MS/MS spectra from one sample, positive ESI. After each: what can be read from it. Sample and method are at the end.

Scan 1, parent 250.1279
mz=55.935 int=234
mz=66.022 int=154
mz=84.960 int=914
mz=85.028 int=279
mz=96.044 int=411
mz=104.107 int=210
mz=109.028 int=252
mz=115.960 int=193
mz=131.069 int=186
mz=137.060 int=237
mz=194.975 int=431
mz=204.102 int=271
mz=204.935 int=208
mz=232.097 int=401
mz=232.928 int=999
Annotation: Best ion formula, uncertain: C10H20NO6+. This scan alone may not settle the call. Retention 0.4 min.

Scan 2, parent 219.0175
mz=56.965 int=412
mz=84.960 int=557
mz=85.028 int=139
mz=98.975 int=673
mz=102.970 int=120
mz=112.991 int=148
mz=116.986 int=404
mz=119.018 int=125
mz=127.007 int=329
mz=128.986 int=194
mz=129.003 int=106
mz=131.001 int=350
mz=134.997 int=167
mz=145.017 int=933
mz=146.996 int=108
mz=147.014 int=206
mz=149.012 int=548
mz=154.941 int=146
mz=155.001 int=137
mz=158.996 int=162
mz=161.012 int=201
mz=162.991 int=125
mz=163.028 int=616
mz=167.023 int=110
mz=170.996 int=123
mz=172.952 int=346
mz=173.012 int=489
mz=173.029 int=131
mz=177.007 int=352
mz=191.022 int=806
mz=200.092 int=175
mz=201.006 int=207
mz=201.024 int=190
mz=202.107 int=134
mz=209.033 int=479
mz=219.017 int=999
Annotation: Neutral losses: CO to 191.022, CH2O2 to 173.012, C2H2O3 to 145.017, C6H10O5 to 56.965. Low-mass fragments fit 85.028 C4H5O2+. Retention 0.3 min.

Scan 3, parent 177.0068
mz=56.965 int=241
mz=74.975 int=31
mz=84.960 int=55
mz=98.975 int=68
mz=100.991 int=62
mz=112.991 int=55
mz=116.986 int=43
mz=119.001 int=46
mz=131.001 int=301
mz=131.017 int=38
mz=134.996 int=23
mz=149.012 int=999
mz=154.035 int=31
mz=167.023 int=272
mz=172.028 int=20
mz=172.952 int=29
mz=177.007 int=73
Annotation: Reads as calcium adduct ion (CaC4H9O5+). Estimated probability 0.97. Retention 0.3 min.

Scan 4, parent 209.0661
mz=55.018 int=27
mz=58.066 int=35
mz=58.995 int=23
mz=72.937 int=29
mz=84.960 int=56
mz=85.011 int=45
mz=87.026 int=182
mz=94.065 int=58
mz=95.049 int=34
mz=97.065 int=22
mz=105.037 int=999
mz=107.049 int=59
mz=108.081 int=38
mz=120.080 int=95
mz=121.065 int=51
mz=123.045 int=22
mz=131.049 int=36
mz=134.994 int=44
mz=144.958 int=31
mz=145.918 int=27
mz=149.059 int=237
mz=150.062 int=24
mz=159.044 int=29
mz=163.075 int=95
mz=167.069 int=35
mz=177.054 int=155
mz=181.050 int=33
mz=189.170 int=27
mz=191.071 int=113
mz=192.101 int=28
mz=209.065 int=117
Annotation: Best ion formula, uncertain: C8H17O2S2+. Estimated probability 0.51. Retention 0.6 min.
Peak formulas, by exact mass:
85.011: C4H5S+
87.026: C4H7S+
105.037: C4H9OS+
107.049: C7H7O+
134.994: C4H7OS2+
209.065: precursor

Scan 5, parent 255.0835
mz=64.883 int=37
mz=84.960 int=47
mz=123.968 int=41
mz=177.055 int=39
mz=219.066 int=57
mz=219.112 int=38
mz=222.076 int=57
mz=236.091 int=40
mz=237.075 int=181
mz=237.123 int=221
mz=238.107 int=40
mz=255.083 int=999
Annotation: Best ion formula, uncertain: C10H16NaO6+. Retention 0.5 min.

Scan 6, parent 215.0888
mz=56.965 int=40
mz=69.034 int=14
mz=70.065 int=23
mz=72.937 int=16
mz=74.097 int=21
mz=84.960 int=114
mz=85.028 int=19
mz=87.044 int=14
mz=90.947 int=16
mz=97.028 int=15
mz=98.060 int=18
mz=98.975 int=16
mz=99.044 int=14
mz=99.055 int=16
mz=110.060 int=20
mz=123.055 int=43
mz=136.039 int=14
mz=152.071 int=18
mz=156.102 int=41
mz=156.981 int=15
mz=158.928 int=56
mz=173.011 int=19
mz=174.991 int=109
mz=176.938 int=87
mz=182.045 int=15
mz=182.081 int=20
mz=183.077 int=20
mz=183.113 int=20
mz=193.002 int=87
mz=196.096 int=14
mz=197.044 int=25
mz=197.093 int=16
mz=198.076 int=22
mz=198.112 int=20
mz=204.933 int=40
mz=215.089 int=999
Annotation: Low-mass fragments fit 123.055 C6H7N2O+, 110.060 C6H8NO+, 99.055 C4H7N2O+, 98.060 C5H8NO+, 87.044 C4H7O2+, 70.065 C4H8N+. Commonly read as 70.065 (proline immonium), though other structures fit. Retention 0.4 min.

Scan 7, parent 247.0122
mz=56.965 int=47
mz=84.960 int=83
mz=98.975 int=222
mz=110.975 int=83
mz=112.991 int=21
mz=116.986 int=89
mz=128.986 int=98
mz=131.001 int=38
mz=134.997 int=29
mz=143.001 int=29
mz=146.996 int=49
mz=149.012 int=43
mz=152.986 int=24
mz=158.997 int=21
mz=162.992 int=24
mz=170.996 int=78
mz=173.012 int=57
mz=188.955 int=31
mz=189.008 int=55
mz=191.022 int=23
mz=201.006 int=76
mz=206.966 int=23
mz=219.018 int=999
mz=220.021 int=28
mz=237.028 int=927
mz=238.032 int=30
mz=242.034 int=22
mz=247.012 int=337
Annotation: Reads as calcium adduct ion (CaC7H11O7+). Estimated probability 0.86. Retention 0.3 min.

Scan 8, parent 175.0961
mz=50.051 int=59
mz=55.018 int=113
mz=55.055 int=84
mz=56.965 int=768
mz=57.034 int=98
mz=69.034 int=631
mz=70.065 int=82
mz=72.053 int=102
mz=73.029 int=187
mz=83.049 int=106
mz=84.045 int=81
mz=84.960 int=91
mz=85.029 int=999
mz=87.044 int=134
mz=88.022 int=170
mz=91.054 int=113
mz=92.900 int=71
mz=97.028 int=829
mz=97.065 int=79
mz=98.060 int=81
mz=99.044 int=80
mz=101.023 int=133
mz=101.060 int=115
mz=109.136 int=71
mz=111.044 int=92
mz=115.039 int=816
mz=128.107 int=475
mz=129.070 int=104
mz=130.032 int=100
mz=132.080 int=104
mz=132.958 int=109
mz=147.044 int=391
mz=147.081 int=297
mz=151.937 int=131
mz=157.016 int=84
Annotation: Low-mass fragments fit 115.039 C5H7O3+, 101.060 C5H9O2+, 101.023 C4H5O3+, 99.044 C5H7O2+, 98.060 C5H8NO+, 97.065 C6H9O+, 87.044 C4H7O2+, 85.029 C4H5O2+, 83.049 C5H7O+, 73.029 C3H5O2+, 70.065 C4H8N+, 69.034 C4H5O+, 57.034 C3H5O+, 55.055 C4H7+. Retention 0.5 min.

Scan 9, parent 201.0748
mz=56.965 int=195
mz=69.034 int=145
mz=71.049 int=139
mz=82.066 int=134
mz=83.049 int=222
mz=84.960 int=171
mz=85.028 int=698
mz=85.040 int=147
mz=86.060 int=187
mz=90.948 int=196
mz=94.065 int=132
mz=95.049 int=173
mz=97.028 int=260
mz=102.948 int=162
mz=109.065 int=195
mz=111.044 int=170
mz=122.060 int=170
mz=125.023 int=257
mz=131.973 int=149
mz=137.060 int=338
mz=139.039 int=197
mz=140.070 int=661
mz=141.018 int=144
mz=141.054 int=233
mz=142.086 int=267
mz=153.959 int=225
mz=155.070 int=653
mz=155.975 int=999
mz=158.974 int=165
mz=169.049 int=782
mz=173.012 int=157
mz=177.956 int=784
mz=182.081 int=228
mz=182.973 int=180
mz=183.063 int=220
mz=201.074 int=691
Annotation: Neutral losses: CH4O to 169.049, CH2O2 to 155.070, C2H4O2 to 141.054, CH2O2 + H2O to 137.060. Low-mass fragments fit 155.070 C8H11O3+, 141.054 C7H9O3+, 140.070 C7H10NO2+, 139.039 C7H7O3+, 137.060 C8H9O2+, 125.023 C6H5O3+, 122.060 C7H8NO+, 111.044 C6H7O2+, 109.065 C7H9O+, 97.028 C5H5O2+, 95.049 C6H7O+, 94.065 C6H8N+, 85.040 C3H5N2O+, 85.028 C4H5O2+, 83.049 C5H7O+, 82.066 C5H8N+, 71.049 C4H7O+, 69.034 C4H5O+. Retention 0.4 min.

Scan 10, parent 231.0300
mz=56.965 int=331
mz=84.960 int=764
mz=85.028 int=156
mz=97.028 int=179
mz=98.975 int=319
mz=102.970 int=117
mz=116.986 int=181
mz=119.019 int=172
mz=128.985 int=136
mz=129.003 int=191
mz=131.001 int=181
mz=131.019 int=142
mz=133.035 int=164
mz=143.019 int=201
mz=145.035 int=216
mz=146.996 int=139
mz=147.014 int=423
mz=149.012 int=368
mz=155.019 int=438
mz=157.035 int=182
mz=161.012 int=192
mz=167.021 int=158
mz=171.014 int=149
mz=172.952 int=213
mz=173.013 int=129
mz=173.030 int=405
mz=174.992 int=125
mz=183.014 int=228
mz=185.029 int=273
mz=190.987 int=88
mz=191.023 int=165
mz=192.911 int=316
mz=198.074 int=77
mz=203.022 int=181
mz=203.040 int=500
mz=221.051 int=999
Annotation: No confident match or formula. Retention 0.3 min.

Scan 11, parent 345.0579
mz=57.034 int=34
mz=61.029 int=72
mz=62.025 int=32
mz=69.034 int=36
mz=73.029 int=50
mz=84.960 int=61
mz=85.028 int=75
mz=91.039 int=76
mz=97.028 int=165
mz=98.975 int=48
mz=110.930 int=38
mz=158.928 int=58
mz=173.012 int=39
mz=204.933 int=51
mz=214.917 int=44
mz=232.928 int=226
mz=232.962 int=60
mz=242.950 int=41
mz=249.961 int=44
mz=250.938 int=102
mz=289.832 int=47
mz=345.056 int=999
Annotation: Low-mass fragments fit 97.028 C5H5O2+, 91.039 C3H7O3+, 85.028 C4H5O2+, 73.029 C3H5O2+, 69.034 C4H5O+, 61.029 C2H5O2+, 57.034 C3H5O+. Retention 0.3 min.

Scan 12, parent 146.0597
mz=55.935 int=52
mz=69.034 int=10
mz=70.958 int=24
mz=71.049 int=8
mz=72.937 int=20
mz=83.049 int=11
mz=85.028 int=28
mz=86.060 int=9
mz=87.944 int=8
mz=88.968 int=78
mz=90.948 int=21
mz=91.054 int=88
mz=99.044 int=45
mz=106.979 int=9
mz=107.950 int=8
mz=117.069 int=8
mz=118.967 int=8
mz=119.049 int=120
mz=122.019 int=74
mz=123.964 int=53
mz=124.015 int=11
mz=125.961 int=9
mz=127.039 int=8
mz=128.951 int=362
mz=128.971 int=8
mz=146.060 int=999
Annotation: Ion formula C9H8NO+; adduct and structure open. Retention 0.5 min.

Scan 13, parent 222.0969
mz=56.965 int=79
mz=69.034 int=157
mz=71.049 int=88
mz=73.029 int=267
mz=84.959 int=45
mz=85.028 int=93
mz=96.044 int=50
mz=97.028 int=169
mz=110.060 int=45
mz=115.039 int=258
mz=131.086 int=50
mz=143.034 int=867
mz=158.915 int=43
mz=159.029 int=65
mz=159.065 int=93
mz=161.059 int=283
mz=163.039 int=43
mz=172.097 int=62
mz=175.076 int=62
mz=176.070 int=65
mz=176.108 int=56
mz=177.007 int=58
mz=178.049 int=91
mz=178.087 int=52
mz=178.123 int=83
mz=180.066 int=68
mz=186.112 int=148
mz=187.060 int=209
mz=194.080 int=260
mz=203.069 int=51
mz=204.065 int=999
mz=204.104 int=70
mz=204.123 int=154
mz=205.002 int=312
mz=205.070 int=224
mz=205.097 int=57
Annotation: Best ion formula, uncertain: C8H16NO6+. Retention 0.4 min.

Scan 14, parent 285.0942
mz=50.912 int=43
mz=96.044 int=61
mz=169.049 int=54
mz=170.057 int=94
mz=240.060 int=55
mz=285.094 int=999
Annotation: Best ion formula, uncertain: C11H18NaO7+. Another ion of the same compound would help confirm this. Estimated probability 0.85. Retention 0.5 min.
Peak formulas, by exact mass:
169.049: C8H9O4+
170.057: C8H10O4+•
285.094: precursor

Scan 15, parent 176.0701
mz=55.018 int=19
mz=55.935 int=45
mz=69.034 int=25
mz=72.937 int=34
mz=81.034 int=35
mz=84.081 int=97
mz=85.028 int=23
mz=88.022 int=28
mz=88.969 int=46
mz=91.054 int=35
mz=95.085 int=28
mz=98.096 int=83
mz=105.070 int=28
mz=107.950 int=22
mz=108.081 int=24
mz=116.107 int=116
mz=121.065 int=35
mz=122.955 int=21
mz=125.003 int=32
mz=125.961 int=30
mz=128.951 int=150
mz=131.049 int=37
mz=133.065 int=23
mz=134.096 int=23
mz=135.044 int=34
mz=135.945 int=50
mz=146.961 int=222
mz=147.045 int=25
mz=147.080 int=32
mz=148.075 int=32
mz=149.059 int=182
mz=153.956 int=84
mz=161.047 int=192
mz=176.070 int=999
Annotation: Ion formula C10H10NO2+; adduct and structure open. This scan alone may not settle the call. Retention 0.6 min.

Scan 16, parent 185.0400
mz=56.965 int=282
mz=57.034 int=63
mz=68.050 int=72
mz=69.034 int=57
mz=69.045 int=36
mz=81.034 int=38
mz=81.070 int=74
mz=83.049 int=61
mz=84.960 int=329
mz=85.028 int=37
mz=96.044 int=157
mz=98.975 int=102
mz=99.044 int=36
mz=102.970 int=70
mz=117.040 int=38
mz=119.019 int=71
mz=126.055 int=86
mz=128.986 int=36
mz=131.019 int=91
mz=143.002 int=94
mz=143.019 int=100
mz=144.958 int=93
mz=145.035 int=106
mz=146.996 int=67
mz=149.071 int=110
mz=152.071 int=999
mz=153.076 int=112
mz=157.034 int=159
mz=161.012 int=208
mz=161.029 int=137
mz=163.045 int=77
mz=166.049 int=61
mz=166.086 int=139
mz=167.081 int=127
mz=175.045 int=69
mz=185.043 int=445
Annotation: Low-mass fragments fit 83.049 C5H7O+, 81.070 C6H9+, 69.034 C4H5O+, 68.050 C4H6N+. Retention 0.3 min.

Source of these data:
Mass spectrometer: Q Exactive
Preparation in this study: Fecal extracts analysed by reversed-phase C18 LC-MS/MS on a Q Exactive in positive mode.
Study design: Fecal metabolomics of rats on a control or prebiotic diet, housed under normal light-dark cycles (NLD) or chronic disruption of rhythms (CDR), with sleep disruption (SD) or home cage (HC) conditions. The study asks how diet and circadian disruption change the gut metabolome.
Sample: run type: medium control
Title: ONR Primary - Rat - fecal
